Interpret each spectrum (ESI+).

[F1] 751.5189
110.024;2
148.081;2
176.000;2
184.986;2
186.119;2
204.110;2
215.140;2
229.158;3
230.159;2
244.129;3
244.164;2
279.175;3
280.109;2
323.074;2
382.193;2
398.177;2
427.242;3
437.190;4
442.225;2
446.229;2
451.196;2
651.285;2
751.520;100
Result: Ion formula probably C37H76NaO13+. Another ion of the same compound would help confirm this. Eluted at 9.3 min.

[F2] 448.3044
123.078;11
135.081;8 C9H11O+
137.094;7
159.117;10 C12H15+
161.095;11 C11H13O+
173.096;7 C12H13O+
173.134;6
175.108;19
175.148;8 C13H19+
177.128;8
187.144;7
188.072;9
199.151;7
201.131;11
213.163;8 C16H21+
215.145;11
215.180;9 C16H23+
229.158;14 C16H21O+
249.162;8
257.191;7
271.202;9
319.240;13 C24H31+
337.248;34
338.251;15
355.263;100 C24H35O2+ (loss of C2H7NO3)
356.267;23
373.281;7
430.290;8
Result: Composition C26H42NO5+; not identified further. Class: Steroids and steroid derivatives. This scan alone may not settle the call. Estimated probability 0.95. Eluted at 7.7 min.

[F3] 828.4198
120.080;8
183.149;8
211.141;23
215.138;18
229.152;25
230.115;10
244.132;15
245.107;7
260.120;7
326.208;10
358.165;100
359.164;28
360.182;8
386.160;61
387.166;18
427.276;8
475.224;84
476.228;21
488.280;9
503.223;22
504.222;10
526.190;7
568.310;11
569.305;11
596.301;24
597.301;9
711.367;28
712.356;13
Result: Fragments with one fitting formula: 120.080 C8H10N+. Eluted at 7.4 min.

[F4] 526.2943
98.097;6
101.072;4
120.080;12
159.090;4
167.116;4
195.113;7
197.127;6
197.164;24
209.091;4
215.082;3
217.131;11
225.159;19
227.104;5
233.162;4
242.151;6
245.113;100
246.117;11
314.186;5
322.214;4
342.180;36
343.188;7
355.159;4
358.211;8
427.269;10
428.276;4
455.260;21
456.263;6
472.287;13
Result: Fragments with one fitting formula: 120.080 C8H10N+, 98.097 C6H12N+. Eluted at 6.1 min.

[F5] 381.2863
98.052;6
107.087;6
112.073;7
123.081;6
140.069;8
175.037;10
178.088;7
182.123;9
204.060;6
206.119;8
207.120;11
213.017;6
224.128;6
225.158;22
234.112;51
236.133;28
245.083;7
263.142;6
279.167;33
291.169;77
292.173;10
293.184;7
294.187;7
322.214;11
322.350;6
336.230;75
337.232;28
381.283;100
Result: Neutral losses: C2H7N to 336.230, C3H9N to 322.214. Fragments with one fitting formula: 123.081 C8H11O+. Eluted at 11.7 min.

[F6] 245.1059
102.044;2
107.061;2
117.065;2
124.089;7
133.076;3
148.087;4
159.007;2
162.047;2
167.070;3
185.070;2
217.089;50 C16H11N+•
218.097;76 C16H12N+ (loss of HCN)
219.099;13
226.088;2
227.086;2
228.075;5
229.087;2
230.082;3
243.057;2
243.089;12
245.106;100 C17H13N2+ (precursor)
Result: Composition C17H13N2+; not identified further. This scan alone may not settle the call. Estimated probability 0.92. Eluted at 8.0 min.

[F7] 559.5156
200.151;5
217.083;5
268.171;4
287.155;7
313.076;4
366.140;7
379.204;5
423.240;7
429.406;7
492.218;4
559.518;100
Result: Ion formula probably C34H68N2NaO2+. Another ion of the same compound would help confirm this. Eluted at 12.0 min.

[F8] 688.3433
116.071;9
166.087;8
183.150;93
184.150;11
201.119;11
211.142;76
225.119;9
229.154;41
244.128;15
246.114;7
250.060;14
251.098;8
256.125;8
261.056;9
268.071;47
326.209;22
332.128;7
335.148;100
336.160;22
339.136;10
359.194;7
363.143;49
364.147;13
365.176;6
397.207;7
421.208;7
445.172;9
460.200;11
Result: Fragments with one fitting formula: 166.087 C9H12NO2+, 116.071 C5H10NO2+. Eluted at 7.7 min.

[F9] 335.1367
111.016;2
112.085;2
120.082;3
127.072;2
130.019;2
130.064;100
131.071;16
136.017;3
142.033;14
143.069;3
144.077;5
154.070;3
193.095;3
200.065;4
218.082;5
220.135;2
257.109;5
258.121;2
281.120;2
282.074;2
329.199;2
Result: Fragments with one fitting formula: 131.071 C6H11O3+, 130.064 C9H8N+. Often a marker: 130.064 (indole methylene); isomers are possible. Eluted at 7.2 min.

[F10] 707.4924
120.081;2
131.009;1
147.074;3
169.138;3
211.066;1
213.157;3
221.135;2
227.108;1
229.054;1 C6H13O9+
241.145;2
244.129;30
245.129;2
248.987;1
270.148;2
286.147;1
301.146;1
312.195;1
331.199;1
338.202;1
366.194;2
367.202;2
385.060;1
422.164;1
438.188;2
686.243;1
705.287;2
705.332;1
707.494;100 C35H72NaO12+ (precursor)
Result: Ion formula probably C35H72NaO12+. Another ion of the same compound would help confirm this. Estimated probability 0.61. Eluted at 9.3 min.

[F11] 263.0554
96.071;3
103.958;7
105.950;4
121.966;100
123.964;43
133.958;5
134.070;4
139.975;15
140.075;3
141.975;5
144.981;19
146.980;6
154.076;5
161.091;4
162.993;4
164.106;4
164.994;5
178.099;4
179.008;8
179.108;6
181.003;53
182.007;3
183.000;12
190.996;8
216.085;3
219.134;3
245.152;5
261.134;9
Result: Reads as inorganic or metal-containing ion. Estimated probability 0.80. Eluted at 13.1 min.

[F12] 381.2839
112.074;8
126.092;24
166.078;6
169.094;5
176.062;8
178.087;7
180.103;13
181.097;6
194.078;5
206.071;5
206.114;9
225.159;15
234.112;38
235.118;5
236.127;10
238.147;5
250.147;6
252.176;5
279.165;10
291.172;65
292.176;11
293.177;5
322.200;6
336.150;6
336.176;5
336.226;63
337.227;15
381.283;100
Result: Likely formula C20H36N4O3 ([M+H]+, ion C20H37N4O3+). Eluted at 11.2 min.

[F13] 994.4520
198.085;9
229.152;8
230.114;8
233.128;20 C13H17N2O2+
248.092;10
261.122;91 C14H17N2O3+
262.124;14
279.131;10 C10H15N8O2+
359.118;18
360.119;8
376.185;100
377.189;25
443.161;8
460.192;7
478.194;9
489.170;8
489.268;17
506.187;41
507.184;10
573.265;11
574.246;8
591.276;20
592.290;9
619.271;55
620.271;17
879.389;22
880.385;11
994.459;25 C47H64N9O15+ (precursor)
Result: Ion formula probably C47H64N9O15+. Estimated probability 0.61. Eluted at 6.8 min.

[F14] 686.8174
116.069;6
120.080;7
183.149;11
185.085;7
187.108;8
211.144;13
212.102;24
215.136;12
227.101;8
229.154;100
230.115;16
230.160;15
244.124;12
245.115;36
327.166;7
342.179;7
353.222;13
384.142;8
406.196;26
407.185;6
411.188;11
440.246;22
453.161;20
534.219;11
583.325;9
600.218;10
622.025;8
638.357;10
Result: Fragments with one fitting formula: 120.080 C8H10N+, 116.069 C5H10NO2+. Eluted at 6.5 min.

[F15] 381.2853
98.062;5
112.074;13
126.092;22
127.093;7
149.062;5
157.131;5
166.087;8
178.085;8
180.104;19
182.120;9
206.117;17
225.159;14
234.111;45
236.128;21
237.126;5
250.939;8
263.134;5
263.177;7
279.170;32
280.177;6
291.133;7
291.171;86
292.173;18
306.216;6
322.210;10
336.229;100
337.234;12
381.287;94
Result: Likely formula C20H36N4O3 ([M+H]+, ion C20H37N4O3+). Eluted at 13.1 min.

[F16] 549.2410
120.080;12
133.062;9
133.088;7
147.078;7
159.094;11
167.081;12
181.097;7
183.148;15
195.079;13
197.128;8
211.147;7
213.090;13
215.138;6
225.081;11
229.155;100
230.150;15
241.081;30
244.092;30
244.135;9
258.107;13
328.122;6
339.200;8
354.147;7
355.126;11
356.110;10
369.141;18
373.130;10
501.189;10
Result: Fragments with one fitting formula: 120.080 C8H10N+. Eluted at 6.8 min.

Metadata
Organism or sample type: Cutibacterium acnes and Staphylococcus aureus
MS platform: maXis
Preparation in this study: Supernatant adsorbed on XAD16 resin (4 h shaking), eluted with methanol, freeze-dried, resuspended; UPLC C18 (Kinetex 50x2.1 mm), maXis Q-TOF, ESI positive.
Material: culture supernatant XAD16 extract
Strain: KPA171202 and JE2
Method: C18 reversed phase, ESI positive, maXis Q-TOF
Treatment: coculture
Medium: BHI liquid medium
Setting: anaerobic culture
Dataset: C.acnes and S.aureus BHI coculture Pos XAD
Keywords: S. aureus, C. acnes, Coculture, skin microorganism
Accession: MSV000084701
